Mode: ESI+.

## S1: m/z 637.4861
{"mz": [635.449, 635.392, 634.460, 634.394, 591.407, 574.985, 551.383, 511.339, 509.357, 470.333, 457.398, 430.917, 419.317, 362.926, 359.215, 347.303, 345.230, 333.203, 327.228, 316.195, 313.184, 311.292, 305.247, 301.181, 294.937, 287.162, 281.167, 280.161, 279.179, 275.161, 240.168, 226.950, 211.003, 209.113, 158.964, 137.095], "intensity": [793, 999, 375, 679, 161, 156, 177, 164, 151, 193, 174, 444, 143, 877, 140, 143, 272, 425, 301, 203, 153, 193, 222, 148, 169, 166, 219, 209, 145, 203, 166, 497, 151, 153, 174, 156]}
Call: Best ion formula, uncertain: C39H66NaO5+. This ion alone may not settle the call. Some main peaks are unassigned, so the spectrum may be mixed. tR 656 s.

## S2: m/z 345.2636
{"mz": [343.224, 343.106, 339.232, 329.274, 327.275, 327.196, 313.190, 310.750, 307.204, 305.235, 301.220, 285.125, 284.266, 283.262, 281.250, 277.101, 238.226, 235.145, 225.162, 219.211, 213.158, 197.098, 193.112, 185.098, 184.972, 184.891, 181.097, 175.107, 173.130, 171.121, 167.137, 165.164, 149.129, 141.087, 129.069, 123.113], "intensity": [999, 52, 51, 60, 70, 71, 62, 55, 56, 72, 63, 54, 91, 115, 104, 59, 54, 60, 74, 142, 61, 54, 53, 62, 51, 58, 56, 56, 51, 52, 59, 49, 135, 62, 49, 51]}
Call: Best ion formula, uncertain: C19H37O5+. tR 542 s.

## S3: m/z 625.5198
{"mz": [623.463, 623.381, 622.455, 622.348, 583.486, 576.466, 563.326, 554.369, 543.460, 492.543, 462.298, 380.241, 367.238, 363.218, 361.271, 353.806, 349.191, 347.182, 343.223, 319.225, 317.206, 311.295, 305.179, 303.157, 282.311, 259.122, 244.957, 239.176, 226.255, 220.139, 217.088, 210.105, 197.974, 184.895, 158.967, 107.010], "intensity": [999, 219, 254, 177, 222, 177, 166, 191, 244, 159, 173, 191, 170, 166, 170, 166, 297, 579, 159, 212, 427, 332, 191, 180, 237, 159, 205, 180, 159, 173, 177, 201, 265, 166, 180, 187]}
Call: Best ion formula, uncertain: C41H69O4+. Some main peaks are unassigned, so the spectrum may be mixed. tR 734 s.

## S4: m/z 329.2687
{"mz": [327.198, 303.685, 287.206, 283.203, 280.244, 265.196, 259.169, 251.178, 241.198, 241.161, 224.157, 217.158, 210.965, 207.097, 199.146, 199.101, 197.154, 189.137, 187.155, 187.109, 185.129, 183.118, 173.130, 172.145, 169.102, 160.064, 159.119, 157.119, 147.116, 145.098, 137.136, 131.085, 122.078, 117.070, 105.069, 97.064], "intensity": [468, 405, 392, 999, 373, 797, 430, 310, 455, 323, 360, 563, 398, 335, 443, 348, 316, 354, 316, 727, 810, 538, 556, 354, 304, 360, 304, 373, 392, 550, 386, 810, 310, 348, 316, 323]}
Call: Best ion formula, uncertain: C19H37O4+. A better scan would help confirm this. Some main peaks are unassigned, so the spectrum may be mixed. tR 424 s.

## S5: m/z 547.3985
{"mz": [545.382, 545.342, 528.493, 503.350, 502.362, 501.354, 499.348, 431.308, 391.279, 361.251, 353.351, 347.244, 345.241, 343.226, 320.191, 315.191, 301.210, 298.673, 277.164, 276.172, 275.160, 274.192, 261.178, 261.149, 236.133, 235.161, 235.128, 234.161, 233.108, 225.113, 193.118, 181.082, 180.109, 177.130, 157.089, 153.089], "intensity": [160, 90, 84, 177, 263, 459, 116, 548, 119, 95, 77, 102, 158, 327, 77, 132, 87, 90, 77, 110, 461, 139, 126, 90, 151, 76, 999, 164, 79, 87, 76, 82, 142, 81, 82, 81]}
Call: Best ion formula, uncertain: C33H55O6+. A better scan would help confirm this. Some main peaks are unassigned, so the spectrum may be mixed. tR 536 s.

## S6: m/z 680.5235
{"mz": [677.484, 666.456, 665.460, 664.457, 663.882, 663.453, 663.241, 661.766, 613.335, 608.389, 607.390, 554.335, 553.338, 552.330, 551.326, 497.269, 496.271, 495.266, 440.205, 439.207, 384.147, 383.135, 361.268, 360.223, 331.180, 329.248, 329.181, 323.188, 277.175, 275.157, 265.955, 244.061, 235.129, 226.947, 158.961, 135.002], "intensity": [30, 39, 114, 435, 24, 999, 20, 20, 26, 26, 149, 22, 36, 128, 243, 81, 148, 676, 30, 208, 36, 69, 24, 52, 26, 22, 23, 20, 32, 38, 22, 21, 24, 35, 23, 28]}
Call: Likely inorganic or metal-containing ion. A better scan would help confirm this. Estimated probability 0.62. tR 705 s.

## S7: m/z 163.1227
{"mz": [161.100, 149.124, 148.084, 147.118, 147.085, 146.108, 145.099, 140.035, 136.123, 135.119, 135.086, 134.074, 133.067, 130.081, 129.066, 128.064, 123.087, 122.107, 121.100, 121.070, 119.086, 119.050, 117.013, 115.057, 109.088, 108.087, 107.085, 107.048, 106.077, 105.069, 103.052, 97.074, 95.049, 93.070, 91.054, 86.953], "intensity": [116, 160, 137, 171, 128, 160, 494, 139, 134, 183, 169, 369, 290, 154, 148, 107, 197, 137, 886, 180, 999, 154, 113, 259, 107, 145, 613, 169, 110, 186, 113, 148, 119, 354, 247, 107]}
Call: Best ion formula, uncertain: C10H15N2+. tR 368 s.

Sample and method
Source: Cyanobacteria
MS platform: maXis
Preparation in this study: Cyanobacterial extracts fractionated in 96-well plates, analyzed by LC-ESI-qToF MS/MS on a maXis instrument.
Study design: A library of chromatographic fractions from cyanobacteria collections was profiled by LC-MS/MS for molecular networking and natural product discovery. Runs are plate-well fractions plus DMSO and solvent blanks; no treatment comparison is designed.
Method: LC-ESI-qToF MS/MS, maXis
Project: Cyanobacteria
